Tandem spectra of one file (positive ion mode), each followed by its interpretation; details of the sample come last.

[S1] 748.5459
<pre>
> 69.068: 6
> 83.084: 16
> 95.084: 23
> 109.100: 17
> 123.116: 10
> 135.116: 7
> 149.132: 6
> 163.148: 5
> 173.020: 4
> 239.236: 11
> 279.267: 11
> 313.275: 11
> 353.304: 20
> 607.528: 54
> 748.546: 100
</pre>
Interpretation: Tentative composition C40H79NO9P+. Eluted at 17.6 min.
Peaks: 69.068: C5H9+; 83.084: C6H11+; 95.084: C7H11+; 109.100: C8H13+; 123.116: C9H15+; 135.116: C10H15+; 149.132: C11H17+; 163.148: C12H19+; 173.020: C3H10O6P+; 239.236: C16H31O+; 279.267: C19H35O+; 313.275: C19H37O3+; 353.304: C22H41O3+; 607.528: C38H71O5+; 748.546: precursor

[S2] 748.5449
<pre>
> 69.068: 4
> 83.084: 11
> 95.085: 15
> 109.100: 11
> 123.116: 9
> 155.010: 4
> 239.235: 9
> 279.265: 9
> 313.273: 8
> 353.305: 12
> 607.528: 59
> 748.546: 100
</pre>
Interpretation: Tentative composition C40H79NO9P+. Eluted at 18.0 min.
Peaks: 69.068: C5H9+; 83.084: C6H11+; 95.085: C7H11+; 109.100: C8H13+; 123.116: C9H15+; 155.010: C3H8O5P+; 239.235: C16H31O+; 279.265: C19H35O+; 313.273: C19H37O3+; 353.305: C22H41O3+; 607.528: C38H71O5+; 748.546: precursor

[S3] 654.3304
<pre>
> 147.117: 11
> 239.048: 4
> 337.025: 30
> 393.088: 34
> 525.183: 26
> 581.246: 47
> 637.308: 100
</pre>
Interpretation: Tentative composition C33H54NO8P2+. Class: Organic phosphoric acids and derivatives. Eluted at 15.8 min.
Peaks: 147.117: C11H15+; 525.183: C25H35O8P2+; 581.246: C29H43O8P2+ (C4H11N lost); 637.308: C33H51O8P2+ (NH3 lost)

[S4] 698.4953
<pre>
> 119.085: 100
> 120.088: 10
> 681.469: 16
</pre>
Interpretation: Likely formula C42H64O7 ([M+NH4]+, ion C42H68NO7+). Eluted at 20.2 min.
Structure candidates for C42H64O7 [M+NH4]+, most likely first: CCCCCCCCCCCCCCCCCC(=O)OCC(O)C1OC(c2ccc(C)c(C)c2)OC2COC(c3ccc(C)c(C)c3)OC21: 0.33; other: 0.67
Peaks: 119.085: C9H11+; 681.469: C42H65O7+ (NH3 lost)

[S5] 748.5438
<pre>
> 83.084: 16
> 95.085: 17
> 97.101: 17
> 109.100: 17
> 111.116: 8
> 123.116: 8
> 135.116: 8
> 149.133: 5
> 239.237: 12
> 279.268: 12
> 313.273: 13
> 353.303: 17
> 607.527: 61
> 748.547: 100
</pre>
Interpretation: Tentative composition C40H79NO9P+. Eluted at 17.1 min.
Peaks: 83.084: C6H11+; 95.085: C7H11+; 97.101: C7H13+; 109.100: C8H13+; 111.116: C8H15+; 123.116: C9H15+; 135.116: C10H15+; 149.133: C11H17+; 239.237: C16H31O+; 279.268: C19H35O+; 313.273: C19H37O3+; 353.303: C22H41O3+; 607.527: C38H71O5+; 748.547: precursor

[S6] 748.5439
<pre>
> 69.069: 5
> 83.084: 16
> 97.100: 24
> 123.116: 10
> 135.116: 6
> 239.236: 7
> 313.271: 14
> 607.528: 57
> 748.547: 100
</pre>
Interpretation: Tentative composition C40H79NO9P+. Class: Glycerophospholipids. Eluted at 18.6 min.
Peaks: 69.069: C5H9+; 83.084: C6H11+; 97.100: C7H13+; 123.116: C9H15+; 135.116: C10H15+; 239.236: C16H31O+; 313.271: C19H37O3+; 607.528: C38H71O5+; 748.547: precursor

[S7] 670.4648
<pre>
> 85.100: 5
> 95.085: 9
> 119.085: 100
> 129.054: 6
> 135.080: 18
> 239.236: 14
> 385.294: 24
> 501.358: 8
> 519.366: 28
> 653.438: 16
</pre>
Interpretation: Tentative composition C40H64NO7+. Eluted at 19.2 min.
Structure candidates for C40H60O7 [M+NH4]+, most likely first: CCCCCCCCCCCCCCCC(=O)OCC(O)C1OC(c2ccc(C)c(C)c2)OC2COC(c3ccc(C)c(C)c3)OC21 (in silico): 0.11; CCCCCCCCCCCCCCCC(=O)OC(CO)C1OC(c2ccc(C)c(C)c2)OC2COC(c3ccc(C)c(C)c3)OC21 (in silico): 0.03; other: 0.86
Peaks: 85.100: C6H13+; 95.085: C7H11+; 119.085: C9H11+; 129.054: C6H9O3+; 135.080: C9H11O+; 239.236: C16H31O+; 385.294: C22H41O5+; 501.358: C31H49O5+; 519.366: C31H51O6+; 653.438: C40H61O7+ (NH3 lost)

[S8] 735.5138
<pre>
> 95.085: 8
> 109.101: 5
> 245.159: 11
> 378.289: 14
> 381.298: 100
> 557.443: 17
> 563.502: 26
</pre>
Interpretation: Tentative composition C39H76O10P+. Eluted at 16.2 min.
Peaks: 95.085: C7H11+; 109.101: C8H13+; 381.298: C23H41O4+; 563.502: C36H67O4+

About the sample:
Organism: Burkholderia dolosa
Acquired on: impact II
Medium: LB
Strain: AU0645
Time: 48 h
Extract: ethyl acetate
Study: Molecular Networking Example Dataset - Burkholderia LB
Keywords: Burkholderia, ornibactin
